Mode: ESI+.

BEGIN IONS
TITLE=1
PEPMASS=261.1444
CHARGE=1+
84.0449 39 C4H6NO+
86.0969 100 C5H12N+
130.0499 16 C5H8NO3+
132.1020 36 C6H14NO2+
198.1125 15 C10H16NO3+
244.1185 8 C11H18NO5+
END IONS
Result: Tentatively 2-[[(4S)-4-amino-4-carboxybutanoyl]amino]hexanoic acid, CCCCC(NC(=O)CCC(N)C(=O)O)C(=O)O or a related isomer (C11H20N2O5, [M+H]+). Class: Carboxylic acids and derivatives. Estimated probability 0.51. RT = 255 s.
Chance of each structure for C11H20N2O5 [M+H]+: gamma-Glutamylleucine, CC(C)CC(NC(=O)CCC(N)C(=O)O)C(=O)O: 30%; gamma-Glu-Ile, CCC(C)C(NC(=O)CCC(N)C(=O)O)C(=O)O: 15%; 2-[[(4S)-4-amino-4-carboxybutanoyl]amino]hexanoic acid, CCCCC(NC(=O)CCC(N)C(=O)O)C(=O)O: 8%; something else: 47%

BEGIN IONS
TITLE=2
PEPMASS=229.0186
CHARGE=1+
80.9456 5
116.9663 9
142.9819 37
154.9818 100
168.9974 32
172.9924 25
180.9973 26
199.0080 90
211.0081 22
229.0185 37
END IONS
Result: Precursor loses H2O to 211.0081, CH2O to 199.0080, C2H4O2 to 168.9974. Formula: undetermined. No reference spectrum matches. RT = 258 s

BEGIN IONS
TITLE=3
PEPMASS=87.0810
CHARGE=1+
53.0029 7
55.0550 10 C4H7+
56.9655 10
59.0497 17 C3H7O+
69.0705 100 C5H9+
70.0659 4
87.0810 19 precursor
END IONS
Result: Likely formula C5H10O ([M+H]+, ion C5H11O+). Estimated probability 0.89. RT = 258 s.
Chance of each structure for C5H10O [M+H]+: Pentanal, CCCCC=O: 28%; Cyclopentanol, OC1CCCC1: 6%; 1-Penten-3-ol, C=CC(O)CC: 5%; Tetrahydropyran, C1CCOCC1: 5%; something else: 56%

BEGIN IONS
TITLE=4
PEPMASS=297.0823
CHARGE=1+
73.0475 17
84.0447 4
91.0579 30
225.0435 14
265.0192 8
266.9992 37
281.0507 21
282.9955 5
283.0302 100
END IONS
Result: Probably not a sample metabolite as such: iron adduct ion, FeC10H25O4S+. Estimated probability 0.68. RT = 259 s

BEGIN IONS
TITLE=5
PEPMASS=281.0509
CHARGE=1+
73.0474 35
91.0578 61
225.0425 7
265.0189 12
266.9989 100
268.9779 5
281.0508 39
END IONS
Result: Likely siloxane background ion. Estimated probability 0.95. RT = 260 s

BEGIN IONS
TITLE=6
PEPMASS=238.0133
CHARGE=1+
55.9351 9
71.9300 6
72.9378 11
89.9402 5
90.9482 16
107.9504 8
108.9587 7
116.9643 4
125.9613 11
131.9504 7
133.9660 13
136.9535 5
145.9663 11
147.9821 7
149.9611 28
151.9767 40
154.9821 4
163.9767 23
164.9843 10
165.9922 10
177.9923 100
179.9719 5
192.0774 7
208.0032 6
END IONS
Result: Likely inorganic or metal-containing ion. Estimated probability 0.80. RT = 261 s

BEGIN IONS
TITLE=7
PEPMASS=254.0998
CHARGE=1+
76.0775 6
104.1073 5 C5H14NO+
117.1037 5
141.0159 69 C4H6NaO4+
154.0840 14 C6H13NNaO2+
243.9124 6
254.0998 100 precursor
END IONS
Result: Tentative composition C10H17NNaO5+. Estimated probability 0.69. RT = 261 s

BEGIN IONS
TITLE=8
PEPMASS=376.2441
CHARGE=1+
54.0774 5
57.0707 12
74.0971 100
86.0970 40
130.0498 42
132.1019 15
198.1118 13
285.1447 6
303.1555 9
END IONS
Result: Low-mass fragments fit 132.1019 C6H14NO2+, 130.0498 C5H8NO3+, 86.0970 C5H12N+. Possible markers: 86.0970 (leucine or isoleucine immonium). Formula: undetermined. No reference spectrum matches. RT = 263 s

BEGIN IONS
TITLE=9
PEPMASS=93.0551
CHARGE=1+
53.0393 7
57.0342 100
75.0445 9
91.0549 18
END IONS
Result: Precursor loses 2 H2O to 57.0342. Low-mass fragments fit 75.0445 C3H7O2+. Formula: undetermined. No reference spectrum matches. RT = 263 s

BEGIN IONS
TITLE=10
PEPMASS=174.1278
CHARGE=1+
55.9349 2
57.0341 7
69.0704 3 C5H9+
86.0971 13 C5H12N+
88.0219 4
118.0651 7 C8H8N+
132.0808 26 C9H10N+
145.0885 5 C10H11N+•
146.0600 6
146.0816 3
159.1042 6 C11H13N+•
174.1278 100 precursor
END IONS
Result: [M+H]+ of C12H15N, probably 2,2,4-Trimethyl-1,2-dihydroquinoline, CC1=CC(C)(C)Nc2ccccc21. Estimated probability 0.74. RT = 264 s.
Chance of each structure for C12H15N [M+H]+: 2,2,4-Trimethyl-1,2-dihydroquinoline, CC1=CC(C)(C)Nc2ccccc21: 74%; something else: 26%

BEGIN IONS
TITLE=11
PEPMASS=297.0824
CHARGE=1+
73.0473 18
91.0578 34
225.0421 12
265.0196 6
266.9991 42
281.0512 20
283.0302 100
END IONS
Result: Probably not a sample metabolite as such: iron adduct ion, FeC10H25O4S+. Estimated probability 0.68. RT = 265 s

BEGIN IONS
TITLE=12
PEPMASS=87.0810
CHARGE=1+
53.0029 8
55.0550 10 C4H7+
56.9655 10
59.0499 16 C3H7O+
69.0705 100 C5H9+
70.0656 4
87.0808 19 precursor
END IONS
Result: Likely formula C5H10O ([M+H]+, ion C5H11O+). Estimated probability 0.89. RT = 265 s.
Chance of each structure for C5H10O [M+H]+: Pentanal, CCCCC=O: 28%; Cyclopentanol, OC1CCCC1: 6%; 1-Penten-3-ol, C=CC(O)CC: 5%; Tetrahydropyran, C1CCOCC1: 5%; something else: 56%

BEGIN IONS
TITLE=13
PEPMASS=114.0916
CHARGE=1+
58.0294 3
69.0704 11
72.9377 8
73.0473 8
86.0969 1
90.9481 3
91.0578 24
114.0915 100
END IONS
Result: Likely formula C6H11NO ([M+H]+, ion C6H12NO+). RT = 266 s

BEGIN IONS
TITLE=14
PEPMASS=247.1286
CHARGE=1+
72.0813 78 C4H10N+
84.0448 36 C4H6NO+
118.0864 44 C5H12NO2+
124.0870 100
130.0497 10 C5H8NO3+
148.0865 6
156.1016 4 C8H14NO2+
184.0968 18 C9H14NO3+
230.1003 8
247.1288 6 precursor
END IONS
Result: Likely formula C10H18N2O5 ([M+H]+, ion C10H19N2O5+). Class: Carboxylic acids and derivatives. Estimated probability 0.99. RT = 266 s.
Chance of each structure for C10H18N2O5 [M+H]+: gamma-glutamylvaline, CC(C)C(NC(=O)CCC(N)C(=O)O)C(=O)O: 28%; 2-amino-5-[[(1S)-1-carboxybutyl]amino]-5-oxopentanoic acid, CCCC(NC(=O)CCC(N)C(=O)O)C(=O)O: 8%; H-glu-val-oh, CC(C)C(NC(=O)C(N)CCC(=O)O)C(=O)O: 4%; something else: 60%

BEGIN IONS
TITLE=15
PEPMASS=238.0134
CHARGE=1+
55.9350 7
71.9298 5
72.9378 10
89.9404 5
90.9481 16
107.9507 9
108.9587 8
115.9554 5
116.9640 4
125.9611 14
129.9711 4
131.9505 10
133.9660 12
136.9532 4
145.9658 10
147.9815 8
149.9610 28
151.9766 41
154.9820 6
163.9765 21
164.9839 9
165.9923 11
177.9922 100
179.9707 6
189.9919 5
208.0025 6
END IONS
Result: Likely inorganic or metal-containing ion. Estimated probability 0.80. RT = 266 s

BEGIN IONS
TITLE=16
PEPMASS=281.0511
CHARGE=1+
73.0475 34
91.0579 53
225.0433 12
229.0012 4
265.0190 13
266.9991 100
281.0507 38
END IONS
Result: Likely siloxane background ion. Estimated probability 0.95. RT = 266 s

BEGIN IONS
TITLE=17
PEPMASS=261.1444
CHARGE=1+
84.0449 43 C4H6NO+
86.0969 100 C5H12N+
130.0499 15 C5H8NO3+
132.1019 39 C6H14NO2+
198.1123 14 C10H16NO3+
219.1409 4
244.1179 10 C11H18NO5+
END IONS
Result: Tentatively 2-[[(4S)-4-amino-4-carboxybutanoyl]amino]hexanoic acid, CCCCC(NC(=O)CCC(N)C(=O)O)C(=O)O or a related isomer (C11H20N2O5, [M+H]+). Class: Carboxylic acids and derivatives. Estimated probability 0.51. RT = 267 s.
Chance of each structure for C11H20N2O5 [M+H]+: gamma-Glutamylleucine, CC(C)CC(NC(=O)CCC(N)C(=O)O)C(=O)O: 30%; gamma-Glu-Ile, CCC(C)C(NC(=O)CCC(N)C(=O)O)C(=O)O: 15%; 2-[[(4S)-4-amino-4-carboxybutanoyl]amino]hexanoic acid, CCCCC(NC(=O)CCC(N)C(=O)O)C(=O)O: 8%; something else: 47%

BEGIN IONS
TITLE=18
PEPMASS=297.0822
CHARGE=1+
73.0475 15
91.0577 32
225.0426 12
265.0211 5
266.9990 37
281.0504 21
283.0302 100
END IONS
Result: Probably not a sample metabolite as such: iron adduct ion, FeC10H25O4S+. Estimated probability 0.68. RT = 270 s

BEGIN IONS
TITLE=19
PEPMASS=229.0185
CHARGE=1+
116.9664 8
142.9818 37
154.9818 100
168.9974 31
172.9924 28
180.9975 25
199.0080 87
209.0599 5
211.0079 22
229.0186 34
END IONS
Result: Precursor loses H2O to 211.0079, CH2O to 199.0080, C2H4O2 to 168.9974. Formula: undetermined. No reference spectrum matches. RT = 271 s

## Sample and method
Source: Synechococcus elongatus
MS platform: Q Exactive HF
Study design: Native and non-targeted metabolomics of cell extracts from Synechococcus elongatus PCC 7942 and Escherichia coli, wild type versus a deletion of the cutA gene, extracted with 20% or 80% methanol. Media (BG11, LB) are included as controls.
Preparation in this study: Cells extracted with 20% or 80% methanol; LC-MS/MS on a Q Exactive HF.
Strain: PCC 7942
Extract: 20% methanol
Genotype: wild type
Data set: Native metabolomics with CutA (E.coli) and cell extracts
